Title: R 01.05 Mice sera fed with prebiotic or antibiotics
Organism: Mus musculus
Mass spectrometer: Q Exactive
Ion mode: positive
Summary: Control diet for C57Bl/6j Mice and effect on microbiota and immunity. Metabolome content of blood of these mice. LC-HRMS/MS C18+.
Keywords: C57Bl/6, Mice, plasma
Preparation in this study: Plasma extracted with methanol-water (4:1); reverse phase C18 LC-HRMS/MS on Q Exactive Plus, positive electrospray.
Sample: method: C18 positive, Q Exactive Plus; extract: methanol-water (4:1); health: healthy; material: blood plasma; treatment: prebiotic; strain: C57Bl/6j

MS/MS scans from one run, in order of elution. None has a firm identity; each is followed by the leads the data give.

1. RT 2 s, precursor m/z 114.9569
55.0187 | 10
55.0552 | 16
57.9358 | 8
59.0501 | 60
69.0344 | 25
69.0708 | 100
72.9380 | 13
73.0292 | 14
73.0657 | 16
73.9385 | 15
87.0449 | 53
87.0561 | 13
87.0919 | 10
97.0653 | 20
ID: Formula: undetermined. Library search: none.

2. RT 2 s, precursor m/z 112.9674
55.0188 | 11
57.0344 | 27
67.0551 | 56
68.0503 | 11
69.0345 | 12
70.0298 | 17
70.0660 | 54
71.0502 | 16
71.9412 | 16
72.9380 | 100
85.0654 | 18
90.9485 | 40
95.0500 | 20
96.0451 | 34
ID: Formula: undetermined. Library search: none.

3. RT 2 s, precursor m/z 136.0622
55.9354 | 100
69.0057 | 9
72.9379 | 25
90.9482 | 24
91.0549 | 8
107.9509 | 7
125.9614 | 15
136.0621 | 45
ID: Likely inorganic or metal-containing ion. (p = 0.80)

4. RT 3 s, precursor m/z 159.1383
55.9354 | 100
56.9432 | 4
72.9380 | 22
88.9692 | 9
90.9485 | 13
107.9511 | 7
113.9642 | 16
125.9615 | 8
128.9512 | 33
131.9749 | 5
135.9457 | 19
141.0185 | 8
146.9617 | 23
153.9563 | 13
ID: Likely inorganic or metal-containing ion. (p = 0.80)

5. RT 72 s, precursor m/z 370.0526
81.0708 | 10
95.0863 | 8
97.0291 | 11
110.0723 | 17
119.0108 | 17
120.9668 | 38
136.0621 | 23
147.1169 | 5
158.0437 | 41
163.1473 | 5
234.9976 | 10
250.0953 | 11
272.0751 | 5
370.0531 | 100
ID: Tentatively adenosine 5'-monophosphate, Nc1ncnc2c1ncn2C1OC(COP(=O)(O)O)C(O)C1O (C10H14N5O7P, [M+Na]+). Likely class: Purine nucleotides. (p = 0.68).
Peaks:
  81.0708 C6H9+
  95.0863 C7H11+
  97.0291 C5H5O2+
  110.0723 C5H8N3+
  119.0108 C5H4NaO2+
  370.0531 C10H14N5NaO7P+ (precursor)
Chance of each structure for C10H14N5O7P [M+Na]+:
  adenosine 5'-monophosphate, Nc1ncnc2c1ncn2C1OC(COP(=O)(O)O)C(O)C1O, p=68%
  3'-AMP, Nc1ncnc2c1ncn2C1OC(CO)C(OP(=O)(O)O)C1O, p=3%
  other, p=29%

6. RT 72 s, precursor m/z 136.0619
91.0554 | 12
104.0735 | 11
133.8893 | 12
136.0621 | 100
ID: Ion formula probably C5H6N5+.

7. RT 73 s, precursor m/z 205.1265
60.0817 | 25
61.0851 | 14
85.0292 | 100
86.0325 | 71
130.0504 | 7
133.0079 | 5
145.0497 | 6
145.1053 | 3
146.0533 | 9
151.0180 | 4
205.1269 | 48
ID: The ion is C9H18NO4+. Likely class: Carboxylic acids and derivatives. The selected precursor is its M+1 isotope peak. (p = 0.98)

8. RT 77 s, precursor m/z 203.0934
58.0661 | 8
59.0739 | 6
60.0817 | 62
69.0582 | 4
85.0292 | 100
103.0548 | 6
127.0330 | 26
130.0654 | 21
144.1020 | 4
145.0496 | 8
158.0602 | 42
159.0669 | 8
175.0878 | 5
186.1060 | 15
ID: Small ions: 130.0654 C9H8N+, 85.0292 C4H5O2+, 60.0817 C3H10N+, 58.0661 C3H8N+. Possible markers: 130.0654 (indole methylene), 85.0292 (the acylcarnitine marker). Formula: undetermined. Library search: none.

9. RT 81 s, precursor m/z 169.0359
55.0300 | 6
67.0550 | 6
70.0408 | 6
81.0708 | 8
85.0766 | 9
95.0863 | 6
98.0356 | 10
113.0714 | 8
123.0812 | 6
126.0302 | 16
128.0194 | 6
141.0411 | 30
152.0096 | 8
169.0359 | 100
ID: Tentatively Uric acid, O=c1[nH]c(=O)c2[nH]c(O)nc2[nH]1 (C5H4N4O3, [M+H]+). (p = 0.51).
Peaks:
  55.0300 C2H3N2+
  98.0356 C3H4N3O+ loss of C2HNO2
  126.0302 C4H4N3O2+ loss of HNCO
  141.0411 C4H5N4O2+ loss of CO
  169.0359 C5H5N4O3+ (precursor)
Chance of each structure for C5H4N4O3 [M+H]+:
  Uric acid, O=c1[nH]c(=O)c2[nH]c(O)nc2[nH]1, p=51%
  2,4-dihydro-1H-pyrazolo[4,3-d]pyrimidine-3,5,7-trione, O=c1[nH]c(=O)c2[nH][nH]c(=O)c2[nH]1, p=6%
  other, p=43%

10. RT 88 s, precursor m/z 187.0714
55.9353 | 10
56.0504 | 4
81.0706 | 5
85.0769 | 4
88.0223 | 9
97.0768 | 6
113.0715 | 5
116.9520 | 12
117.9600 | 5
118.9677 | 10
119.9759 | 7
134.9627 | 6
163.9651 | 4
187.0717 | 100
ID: The ion is C7H11N2O4+. This scan alone may not settle the call.

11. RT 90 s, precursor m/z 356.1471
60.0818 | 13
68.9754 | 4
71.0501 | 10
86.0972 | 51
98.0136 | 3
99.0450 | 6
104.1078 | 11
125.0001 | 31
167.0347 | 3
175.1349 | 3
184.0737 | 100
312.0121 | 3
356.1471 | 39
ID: Tentatively the lipid LPC 5:1;O (C13H26NO8P, [M+H]+). (p = 0.88).
Peaks:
  60.0818 C3H10N+
  71.0501 C4H7O+
  86.0972 C5H12N+
  99.0450 C5H7O2+
  104.1078 C5H14NO+
  125.0001 C2H6O4P+
  184.0737 C5H15NO4P+
  356.1471 C13H27NO8P+ (precursor)

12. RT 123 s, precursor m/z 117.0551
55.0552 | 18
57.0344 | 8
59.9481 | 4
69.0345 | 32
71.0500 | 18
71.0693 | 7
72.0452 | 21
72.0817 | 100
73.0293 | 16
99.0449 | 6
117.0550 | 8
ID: C5H9O3+; most likely C5H8O3 as [M+H]+. No structure assigned. Much of the strong signal is not assigned to this ion.

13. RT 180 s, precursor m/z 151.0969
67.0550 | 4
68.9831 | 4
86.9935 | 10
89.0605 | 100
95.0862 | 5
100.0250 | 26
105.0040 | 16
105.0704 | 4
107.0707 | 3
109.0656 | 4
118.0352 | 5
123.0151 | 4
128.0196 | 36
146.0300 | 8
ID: [M+H]+ of C6H14O4, probably Triethylene glycol, OCCOCCOCCO. Likely class: Organooxygen compounds. (p = 0.79).
Peaks:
  67.0550 C5H7+ loss of CH8O4
  89.0605 C4H9O2+ (*CCOCCO)
Chance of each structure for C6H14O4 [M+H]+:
  Triethylene glycol, OCCOCCOCCO, p=79%
  other, p=21%

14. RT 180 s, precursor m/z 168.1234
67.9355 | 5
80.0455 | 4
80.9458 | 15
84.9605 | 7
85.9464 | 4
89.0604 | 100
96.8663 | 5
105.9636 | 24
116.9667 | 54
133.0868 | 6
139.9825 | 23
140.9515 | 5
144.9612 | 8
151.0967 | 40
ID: [M+NH4]+ of C6H14O4, probably Triethylene glycol, OCCOCCOCCO. Likely class: Organooxygen compounds. (p = 0.81).
Peaks:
  89.0604 C4H9O2+ (*CCOCCO)
  133.0868 C6H13O3+ loss of H2O + NH3
  151.0967 C6H15O4+ loss of NH3
Chance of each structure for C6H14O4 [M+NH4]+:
  Triethylene glycol, OCCOCCOCCO, p=81%
  other, p=19%

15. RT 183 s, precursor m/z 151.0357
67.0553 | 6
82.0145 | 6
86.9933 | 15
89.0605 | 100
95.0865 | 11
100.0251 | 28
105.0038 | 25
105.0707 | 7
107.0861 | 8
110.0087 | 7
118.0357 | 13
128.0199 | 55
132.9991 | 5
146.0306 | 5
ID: Likely magnesium adduct ion: MgC5H7N2O2+. (p = 0.60)

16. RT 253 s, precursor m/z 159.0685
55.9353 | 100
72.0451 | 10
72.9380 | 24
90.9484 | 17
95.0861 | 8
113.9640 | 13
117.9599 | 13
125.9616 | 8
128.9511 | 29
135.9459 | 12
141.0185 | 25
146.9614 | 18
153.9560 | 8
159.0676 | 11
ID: Small ions: 95.0861 C7H11+. Formula: undetermined. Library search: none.

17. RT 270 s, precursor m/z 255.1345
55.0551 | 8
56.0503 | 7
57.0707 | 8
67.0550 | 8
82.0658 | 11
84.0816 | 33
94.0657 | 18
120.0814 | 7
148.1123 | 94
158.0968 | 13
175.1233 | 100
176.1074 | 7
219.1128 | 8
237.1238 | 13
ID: Tentatively pyrraline, NC(CCCCn1c(C=O)ccc1CO)C(=O)O (C12H18N2O4, [M+H]+). Likely class: Carboxylic acids and derivatives. (p = 0.69).
Peaks:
  55.0551 C4H7+
  56.0503 C3H6N+
  57.0707 C4H9+
  67.0550 C5H7+
  82.0658 C5H8N+
  84.0816 C5H10N+
  94.0657 C6H8N+
  120.0814 C8H10N+
  148.1123 C10H14N+
  158.0968 C11H12N+ loss of CH7NO4
  175.1233 C11H15N2+ loss of CH4O4
  176.1074 C11H14NO+ loss of CH5NO3
  237.1238 C12H17N2O3+ loss of H2O
Chance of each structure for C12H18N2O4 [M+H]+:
  pyrraline, NC(CCCCn1c(C=O)ccc1CO)C(=O)O, p=69%
  NC(CCCCc1cc(CO)[nH]c1C=O)C(=O)O, p=4%
  other, p=27%

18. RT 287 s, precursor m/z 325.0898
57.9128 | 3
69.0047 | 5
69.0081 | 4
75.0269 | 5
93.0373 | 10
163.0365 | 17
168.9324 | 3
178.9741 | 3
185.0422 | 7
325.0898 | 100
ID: Ion formula probably C13H18NaO8+.

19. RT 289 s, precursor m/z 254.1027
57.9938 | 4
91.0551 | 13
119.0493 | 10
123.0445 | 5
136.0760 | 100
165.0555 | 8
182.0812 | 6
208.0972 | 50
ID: Tentatively N-Lactoyl-tyrosine (N-Lac-Tyr), CC(O)C(=O)NC(Cc1ccc(O)cc1)C(=O)O (C12H15NO5, [M+H]+). Likely class: Carboxylic acids and derivatives. (p = 0.65).
Peaks:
  91.0551 C7H7+
  119.0493 C8H7O+
  123.0445 C7H7O2+
  136.0760 C8H10NO+
  165.0555 C9H9O3+ loss of C3H7NO2
  182.0812 C9H12NO3+ loss of C3H4O2
  208.0972 C11H14NO3+ loss of CH2O2
Chance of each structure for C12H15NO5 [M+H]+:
  N-Lactoyl-tyrosine (N-Lac-Tyr), CC(O)C(=O)NC(Cc1ccc(O)cc1)C(=O)O, p=65%
  other, p=35%

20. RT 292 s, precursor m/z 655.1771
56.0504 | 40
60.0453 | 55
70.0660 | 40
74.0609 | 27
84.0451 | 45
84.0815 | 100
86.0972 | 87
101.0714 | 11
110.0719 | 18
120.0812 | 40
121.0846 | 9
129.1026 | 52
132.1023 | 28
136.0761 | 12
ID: Small ions: 120.0812 C8H10N+, 110.0719 C5H8N3+, 101.0714 C4H9N2O+, 86.0972 C5H12N+, 84.0815 C5H10N+, 84.0451 C4H6NO+, 74.0609 C3H8NO+, 70.0660 C4H8N+, 60.0453 C2H6NO+, 56.0504 C3H6N+. Possible markers: 120.0812 (phenylalanine immonium), 110.0719 (histidine immonium), 86.0972 (leucine or isoleucine immonium). Ranked ion formulas (unconfirmed): C31H31N2O14+ (88% of fragment height). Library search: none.

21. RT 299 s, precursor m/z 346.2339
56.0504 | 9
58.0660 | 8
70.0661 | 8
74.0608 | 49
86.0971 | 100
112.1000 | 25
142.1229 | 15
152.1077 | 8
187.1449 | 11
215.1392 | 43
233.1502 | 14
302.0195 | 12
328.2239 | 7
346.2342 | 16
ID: Tentatively Thr-Leu-Ile, CCC(C)C(NC(=O)C(CC(C)C)NC(=O)C(N)C(C)O)C(=O)O or a related isomer (C16H31N3O5, [M+H]+). Likely class: Polypeptides. (p = 0.52).
Peaks:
  56.0504 C3H6N+
  58.0660 C3H8N+
  70.0661 C4H8N+
  74.0608 C3H8NO+
  86.0971 C5H12N+
  142.1229 C8H16NO+
  152.1077 C9H14NO+
  187.1449 C9H19N2O2+
  215.1392 C10H19N2O3+
  233.1502 C10H21N2O4+
  328.2239 C16H30N3O4+ loss of H2O
  346.2342 C16H32N3O5+ (precursor)
Chance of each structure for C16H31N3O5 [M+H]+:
  Thr-Ile-Ile, CCC(C)C(NC(=O)C(NC(=O)C(N)C(C)O)C(C)CC)C(=O)O, p=13%
  Thr-Ile-Leu, CCC(C)C(NC(=O)C(N)C(C)O)C(=O)NC(CC(C)C)C(=O)O, p=7%
  Thr-Leu-Ile, CCC(C)C(NC(=O)C(CC(C)C)NC(=O)C(N)C(C)O)C(=O)O, p=5%
  other, p=75%

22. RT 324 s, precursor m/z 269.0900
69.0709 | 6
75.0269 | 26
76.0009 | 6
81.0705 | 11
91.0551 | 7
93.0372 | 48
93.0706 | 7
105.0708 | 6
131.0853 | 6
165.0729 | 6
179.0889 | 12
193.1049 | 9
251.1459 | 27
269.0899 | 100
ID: The ion is C13H14N2NaO3+. This ion alone may not settle the call.

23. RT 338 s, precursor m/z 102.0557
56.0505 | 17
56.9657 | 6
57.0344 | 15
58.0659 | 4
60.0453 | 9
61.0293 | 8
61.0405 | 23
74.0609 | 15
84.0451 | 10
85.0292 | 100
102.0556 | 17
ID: C4H8NO2+; most likely C4H7NO2 as [M+H]+. No structure assigned. (p = 0.73).
Peaks:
  56.0505 C3H6N+ loss of CH2O2
  57.0344 C3H5O+ loss of CH3NO
  60.0453 C2H6NO+ loss of C2H2O
  61.0293 C2H5O2+ loss of C2H3N
  74.0609 C3H8NO+ loss of CO
  84.0451 C4H6NO+ loss of H2O
  85.0292 C4H5O2+ loss of NH3
  102.0556 C4H8NO2+ (precursor)
Chance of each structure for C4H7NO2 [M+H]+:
  Acetoacetamide, CC(=O)CC(N)=O, p=27%
  other, p=73%

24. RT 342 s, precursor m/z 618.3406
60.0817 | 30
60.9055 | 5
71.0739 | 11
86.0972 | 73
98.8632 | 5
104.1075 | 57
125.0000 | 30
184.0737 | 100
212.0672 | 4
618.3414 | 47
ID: C30H53NO10P+; most likely C30H52NO10P as [M+H]+. No structure assigned. Likely class: Glycerophospholipids. (p = 0.75).
Peaks:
  60.0817 C3H10N+
  86.0972 C5H12N+
  104.1075 C5H14NO+
  125.0000 C2H6O4P+
  184.0737 C5H15NO4P+
  618.3414 C30H53NO10P+ (precursor)

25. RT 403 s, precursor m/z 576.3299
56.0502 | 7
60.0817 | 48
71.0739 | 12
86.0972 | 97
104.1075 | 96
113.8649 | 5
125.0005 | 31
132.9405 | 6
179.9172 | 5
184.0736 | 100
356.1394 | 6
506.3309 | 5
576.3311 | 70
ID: C28H51NO9P+; most likely C28H50NO9P as [M+H]+. No structure assigned. Likely class: Glycerophospholipids. (p = 0.97).
Peaks:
  56.0502 C3H6N+
  60.0817 C3H10N+
  86.0972 C5H12N+
  104.1075 C5H14NO+
  125.0005 C2H6O4P+
  184.0736 C5H15NO4P+
  576.3311 C28H51NO9P+ (precursor)

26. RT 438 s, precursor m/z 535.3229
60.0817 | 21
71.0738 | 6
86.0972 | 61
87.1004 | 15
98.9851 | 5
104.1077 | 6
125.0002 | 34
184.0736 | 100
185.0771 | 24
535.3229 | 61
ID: Tentatively the lipid PC 18:2 (C26H48NO8P, [M+H]+). The selected precursor is its M+1 isotope peak. (p = 0.66)

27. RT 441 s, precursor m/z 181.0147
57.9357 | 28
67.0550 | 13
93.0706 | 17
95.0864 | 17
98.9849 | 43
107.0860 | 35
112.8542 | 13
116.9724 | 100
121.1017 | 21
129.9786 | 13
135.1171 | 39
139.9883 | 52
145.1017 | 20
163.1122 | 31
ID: Formula: undetermined. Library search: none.

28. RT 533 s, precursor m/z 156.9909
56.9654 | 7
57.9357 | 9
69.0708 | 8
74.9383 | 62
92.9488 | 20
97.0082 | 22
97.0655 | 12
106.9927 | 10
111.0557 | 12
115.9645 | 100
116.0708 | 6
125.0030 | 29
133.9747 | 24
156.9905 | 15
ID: Formula: undetermined. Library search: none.

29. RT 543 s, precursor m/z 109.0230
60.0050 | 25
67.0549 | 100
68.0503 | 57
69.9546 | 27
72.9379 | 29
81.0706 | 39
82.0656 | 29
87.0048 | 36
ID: Formula: undetermined. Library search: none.
